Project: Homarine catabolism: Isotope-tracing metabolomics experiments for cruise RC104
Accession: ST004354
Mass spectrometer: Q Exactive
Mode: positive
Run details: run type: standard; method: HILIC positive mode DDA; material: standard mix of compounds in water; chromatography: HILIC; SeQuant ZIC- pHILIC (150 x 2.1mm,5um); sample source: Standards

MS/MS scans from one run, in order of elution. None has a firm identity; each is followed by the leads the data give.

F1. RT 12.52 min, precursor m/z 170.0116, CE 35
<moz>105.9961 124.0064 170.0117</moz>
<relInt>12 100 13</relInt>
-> Tentatively cysteic acid, NC(CS(=O)(=O)O)C(=O)O or a related isomer (C3H7NO5S, [M+H]+). Likely class: Carboxylic acids and derivatives.
Chance of each structure for C3H7NO5S [M+H]+: cysteic acid, NC(CS(=O)(=O)O)C(=O)O: 0.48; none of these: 0.52
Assigned peaks: 105.9961 C2H4NO2S+; 124.0064 C2H6NO3S+; 170.0117 precursor

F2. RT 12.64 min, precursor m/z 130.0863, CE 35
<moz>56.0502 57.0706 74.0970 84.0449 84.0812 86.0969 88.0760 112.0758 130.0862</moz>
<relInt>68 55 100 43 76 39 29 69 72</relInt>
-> C6H12NO2+; most likely C6H11NO2 as [M+H]+. No structure assigned. This scan alone may not settle the call. The spectrum may be mixed.
Assigned peaks: 56.0502 C3H6N+; 57.0706 C4H9+; 74.0970 C4H12N+; 84.0449 C4H6NO+; 84.0812 C5H10N+; 86.0969 C5H12N+; 88.0760 C4H10NO+; 112.0758 C6H10NO+; 130.0862 precursor

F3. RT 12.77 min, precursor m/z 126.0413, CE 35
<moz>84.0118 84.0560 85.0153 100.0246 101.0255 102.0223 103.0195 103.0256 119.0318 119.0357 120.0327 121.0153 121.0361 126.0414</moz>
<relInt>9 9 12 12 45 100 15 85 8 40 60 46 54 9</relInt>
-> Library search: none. No confident formula.

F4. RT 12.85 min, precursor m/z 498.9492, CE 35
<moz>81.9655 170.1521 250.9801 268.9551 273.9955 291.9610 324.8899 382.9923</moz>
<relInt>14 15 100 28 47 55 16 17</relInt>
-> Reads as inorganic or metal-containing ion.

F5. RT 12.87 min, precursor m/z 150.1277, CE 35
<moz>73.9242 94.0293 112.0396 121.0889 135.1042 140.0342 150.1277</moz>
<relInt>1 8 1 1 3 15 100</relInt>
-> Best ion formula, uncertain: C10H16N+.

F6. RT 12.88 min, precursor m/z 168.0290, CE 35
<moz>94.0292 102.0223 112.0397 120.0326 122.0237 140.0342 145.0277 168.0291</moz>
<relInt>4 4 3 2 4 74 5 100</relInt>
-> Tentatively 2,6-Pyridinedicarboxylic acid, O=C(O)c1cccc(C(=O)O)n1 (C7H5NO4, [M+H]+).
Chance of each structure for C7H5NO4 [M+H]+: 2,6-Pyridinedicarboxylic acid, O=C(O)c1cccc(C(=O)O)n1: 0.52; 6-formyl-4-oxo-1H-pyridine-2-carboxylic acid, O=Cc1cc(=O)cc(C(=O)O)[nH]1: 0.04; 4-formyl-6-oxo-1H-pyridine-2-carboxylic acid, O=Cc1cc(C(=O)O)[nH]c(=O)c1: 0.03; none of these: 0.41
Assigned peaks: 94.0292 C5H4NO+; 112.0397 C5H6NO2+; 122.0237 C6H4NO2+; 140.0342 C6H6NO3+; 168.0291 precursor

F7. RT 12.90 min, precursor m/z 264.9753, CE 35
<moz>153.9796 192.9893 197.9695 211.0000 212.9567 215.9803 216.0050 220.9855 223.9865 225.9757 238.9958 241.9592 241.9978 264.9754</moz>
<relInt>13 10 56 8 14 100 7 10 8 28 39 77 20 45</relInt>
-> Reads as inorganic or metal-containing ion.

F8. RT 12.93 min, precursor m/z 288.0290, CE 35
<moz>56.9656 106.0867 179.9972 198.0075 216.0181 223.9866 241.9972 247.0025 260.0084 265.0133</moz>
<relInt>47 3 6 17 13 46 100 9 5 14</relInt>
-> Likely calcium adduct ion: CaC11H10N3O4+.

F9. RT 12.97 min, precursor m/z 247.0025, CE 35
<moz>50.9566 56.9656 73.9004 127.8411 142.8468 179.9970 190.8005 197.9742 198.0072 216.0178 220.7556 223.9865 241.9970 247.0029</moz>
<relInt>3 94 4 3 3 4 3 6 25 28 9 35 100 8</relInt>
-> Reads as inorganic or metal-containing ion.

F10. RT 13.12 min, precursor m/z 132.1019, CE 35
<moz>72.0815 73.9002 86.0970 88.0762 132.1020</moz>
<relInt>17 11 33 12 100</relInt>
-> C6H14NO2+; most likely C6H13NO2 as [M+H]+. No structure assigned.
Chance of each structure for C6H13NO2 [M+H]+: Isoleucine, CCC(C)C(N)C(=O)O: 0.11; none of these: 0.89
Assigned peaks: 72.0815 C4H10N+; 86.0970 C5H12N+; 88.0762 C4H10NO+; 132.1020 precursor

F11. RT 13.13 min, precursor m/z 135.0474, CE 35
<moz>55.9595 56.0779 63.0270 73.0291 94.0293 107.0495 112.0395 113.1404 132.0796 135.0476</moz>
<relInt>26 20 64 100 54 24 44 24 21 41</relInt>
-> Best ion formula, uncertain: C5H11O2S+.

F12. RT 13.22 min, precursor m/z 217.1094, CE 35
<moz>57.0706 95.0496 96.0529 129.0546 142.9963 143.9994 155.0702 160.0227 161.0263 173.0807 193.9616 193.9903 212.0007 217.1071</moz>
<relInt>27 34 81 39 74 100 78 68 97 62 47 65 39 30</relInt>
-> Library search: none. No confident formula. Fragments with one fitting formula: 95.0496 C6H7O+.

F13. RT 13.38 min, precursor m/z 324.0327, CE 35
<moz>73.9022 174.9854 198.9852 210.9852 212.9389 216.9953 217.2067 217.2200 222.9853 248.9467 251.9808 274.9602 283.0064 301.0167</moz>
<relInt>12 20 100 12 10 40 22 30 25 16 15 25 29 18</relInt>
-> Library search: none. No confident formula.

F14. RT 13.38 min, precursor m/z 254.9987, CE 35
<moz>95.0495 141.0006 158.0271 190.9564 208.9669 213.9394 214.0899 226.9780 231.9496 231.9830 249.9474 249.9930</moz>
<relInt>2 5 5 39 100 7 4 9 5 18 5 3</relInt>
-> Reads as inorganic or metal-containing ion.

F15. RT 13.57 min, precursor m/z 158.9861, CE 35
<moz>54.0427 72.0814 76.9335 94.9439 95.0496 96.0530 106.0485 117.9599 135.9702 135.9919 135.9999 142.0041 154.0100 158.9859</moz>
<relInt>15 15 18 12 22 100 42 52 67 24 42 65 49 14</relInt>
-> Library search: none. No confident formula. The spectrum may be mixed.

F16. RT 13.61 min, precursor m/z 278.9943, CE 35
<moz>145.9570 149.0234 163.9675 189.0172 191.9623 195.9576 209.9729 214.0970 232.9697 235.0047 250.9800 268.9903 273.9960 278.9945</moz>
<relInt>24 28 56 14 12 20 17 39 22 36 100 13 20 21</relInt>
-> Reads as inorganic or metal-containing ion. The spectrum may be mixed.

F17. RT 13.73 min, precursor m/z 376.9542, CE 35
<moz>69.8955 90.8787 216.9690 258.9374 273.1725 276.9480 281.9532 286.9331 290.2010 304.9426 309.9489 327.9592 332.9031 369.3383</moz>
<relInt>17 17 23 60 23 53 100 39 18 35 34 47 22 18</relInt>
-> Reads as inorganic or metal-containing ion.

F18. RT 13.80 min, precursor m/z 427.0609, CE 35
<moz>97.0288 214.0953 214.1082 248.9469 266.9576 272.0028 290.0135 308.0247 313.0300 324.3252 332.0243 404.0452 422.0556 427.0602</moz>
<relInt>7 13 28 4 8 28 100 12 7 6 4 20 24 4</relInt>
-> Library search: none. No confident formula. Fragments with one fitting formula: 97.0288 C5H5O2+.

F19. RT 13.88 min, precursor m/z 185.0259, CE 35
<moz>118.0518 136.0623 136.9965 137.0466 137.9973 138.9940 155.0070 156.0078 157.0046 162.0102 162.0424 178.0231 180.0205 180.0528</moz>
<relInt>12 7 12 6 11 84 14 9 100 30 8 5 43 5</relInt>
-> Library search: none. No confident formula.

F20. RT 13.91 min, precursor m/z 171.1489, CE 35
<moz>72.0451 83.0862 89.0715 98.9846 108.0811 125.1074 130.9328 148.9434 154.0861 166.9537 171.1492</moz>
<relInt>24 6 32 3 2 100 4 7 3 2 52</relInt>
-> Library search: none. Candidate ion formulas, none certain: C9H19N2O+ (score 0.72, explains 55%). The first would be C9H18N2O as [M+H]+. Under C9H19N2O+: fragments: 125.1074 C7H13N2+, 89.0715 C3H9N2O+, 83.0862 C6H11+, 72.0451 C3H6NO+. Precursor loses C2H6O to 125.1074. The spectrum may be mixed.

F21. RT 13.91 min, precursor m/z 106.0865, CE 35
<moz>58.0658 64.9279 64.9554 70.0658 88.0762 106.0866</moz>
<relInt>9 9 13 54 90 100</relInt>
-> Likely Diethanolamine, OCCNCCO or a close isomer (C4H11NO2, [M+H]+). Likely class: Organonitrogen compounds.
Chance of each structure for C4H11NO2 [M+H]+: Diethanolamine, OCCNCCO: 0.43; none of these: 0.57
Assigned peaks: 58.0658 C3H8N+; 70.0658 C4H8N+; 88.0762 C4H10NO+; 106.0866 precursor

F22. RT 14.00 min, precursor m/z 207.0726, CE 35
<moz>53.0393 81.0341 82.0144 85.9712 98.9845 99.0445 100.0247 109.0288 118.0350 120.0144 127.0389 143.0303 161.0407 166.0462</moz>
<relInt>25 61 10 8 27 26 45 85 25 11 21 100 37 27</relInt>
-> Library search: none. No confident formula. Fragments with one fitting formula: 127.0389 C6H7O3+, 109.0288 C6H5O2+, 99.0445 C5H7O2+.

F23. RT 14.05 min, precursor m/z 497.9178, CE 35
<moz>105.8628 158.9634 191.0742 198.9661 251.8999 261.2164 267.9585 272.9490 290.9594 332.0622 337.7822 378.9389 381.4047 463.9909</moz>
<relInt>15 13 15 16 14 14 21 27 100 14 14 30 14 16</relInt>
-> Reads as inorganic or metal-containing ion.

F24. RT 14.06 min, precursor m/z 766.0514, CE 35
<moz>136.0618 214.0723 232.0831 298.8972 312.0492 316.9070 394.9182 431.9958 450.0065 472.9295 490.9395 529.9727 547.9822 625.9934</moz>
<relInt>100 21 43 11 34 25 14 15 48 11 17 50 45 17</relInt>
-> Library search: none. No confident formula. Fragments with one fitting formula: 136.0618 C5H6N5+.

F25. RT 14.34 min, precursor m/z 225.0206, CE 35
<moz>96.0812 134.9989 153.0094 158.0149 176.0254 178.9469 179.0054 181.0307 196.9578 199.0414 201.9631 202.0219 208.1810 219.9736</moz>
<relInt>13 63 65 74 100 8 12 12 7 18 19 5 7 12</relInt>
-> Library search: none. No confident formula. Precursor loses CO2 to 181.0307.

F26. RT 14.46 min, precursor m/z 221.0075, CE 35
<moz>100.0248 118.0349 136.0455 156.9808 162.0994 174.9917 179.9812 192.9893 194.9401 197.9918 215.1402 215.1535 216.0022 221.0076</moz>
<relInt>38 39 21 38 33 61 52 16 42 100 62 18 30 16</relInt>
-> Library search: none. No confident formula. The spectrum may be mixed.

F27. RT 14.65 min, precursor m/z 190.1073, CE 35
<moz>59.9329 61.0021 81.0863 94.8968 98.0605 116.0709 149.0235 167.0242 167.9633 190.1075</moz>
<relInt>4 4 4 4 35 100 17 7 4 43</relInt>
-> Best ion formula, uncertain: C8H16NO4+. The call may need more than this one scan.
Assigned peaks: 98.0605 C5H8NO+; 116.0709 C5H10NO2+; 190.1075 precursor

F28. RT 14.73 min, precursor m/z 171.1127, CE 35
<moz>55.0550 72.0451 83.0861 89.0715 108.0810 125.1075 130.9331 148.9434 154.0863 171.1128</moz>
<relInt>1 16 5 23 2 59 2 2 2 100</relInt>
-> C8H15N2O2+; most likely C8H14N2O2 as [M+H]+. No structure assigned. Likely class: Carboxylic acids and derivatives. The spectrum may be mixed.
Assigned peaks: 72.0451 C3H6NO+; 83.0861 C6H11+; 89.0715 C3H9N2O+; 125.1075 C7H13N2+; 171.1128 precursor

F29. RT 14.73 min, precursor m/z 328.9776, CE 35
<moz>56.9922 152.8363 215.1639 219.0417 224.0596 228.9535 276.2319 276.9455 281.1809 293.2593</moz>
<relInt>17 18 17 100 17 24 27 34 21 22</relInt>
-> Reads as inorganic or metal-containing ion. This scan alone may not settle the call.
